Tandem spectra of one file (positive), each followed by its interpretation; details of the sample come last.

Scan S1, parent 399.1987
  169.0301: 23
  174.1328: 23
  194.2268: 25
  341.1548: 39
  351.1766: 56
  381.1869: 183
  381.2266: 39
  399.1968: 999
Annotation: Tentative composition C18H32NaO8+. Retention time: 2.3 min.
Fragment ions: 351.1766 C17H28NaO6+ (CH4O2 lost); 381.1869 C18H30NaO7+ (H2O lost); 399.1968 precursor

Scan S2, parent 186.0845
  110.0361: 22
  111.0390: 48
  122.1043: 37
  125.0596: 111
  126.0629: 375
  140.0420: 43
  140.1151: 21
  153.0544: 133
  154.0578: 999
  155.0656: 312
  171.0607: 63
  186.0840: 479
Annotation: Tentative composition C9H13O4+. The selected precursor is its M+1 isotope peak. Retention time: 2.6 min.

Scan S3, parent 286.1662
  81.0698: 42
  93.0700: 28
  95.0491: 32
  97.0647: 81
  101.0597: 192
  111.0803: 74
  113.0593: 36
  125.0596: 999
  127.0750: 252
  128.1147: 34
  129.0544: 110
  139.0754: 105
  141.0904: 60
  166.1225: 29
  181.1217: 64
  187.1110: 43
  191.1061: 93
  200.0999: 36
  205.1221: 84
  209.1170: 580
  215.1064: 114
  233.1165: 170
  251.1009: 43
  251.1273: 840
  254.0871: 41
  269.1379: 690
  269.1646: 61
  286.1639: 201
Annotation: Fragments with one fitting formula: 139.0754 C8H11O2+, 129.0544 C6H9O3+, 127.0750 C7H11O2+, 125.0596 C7H9O2+, 111.0803 C7H11O+, 101.0597 C5H9O2+, 97.0647 C6H9O+. Formula: undetermined. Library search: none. Retention time: 3.2 min.

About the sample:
Species named by the depositors: Homo sapiens
Acquired on: Q Exactive
Sample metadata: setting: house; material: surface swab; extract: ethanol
Project: Homechem LCMS data
MassIVE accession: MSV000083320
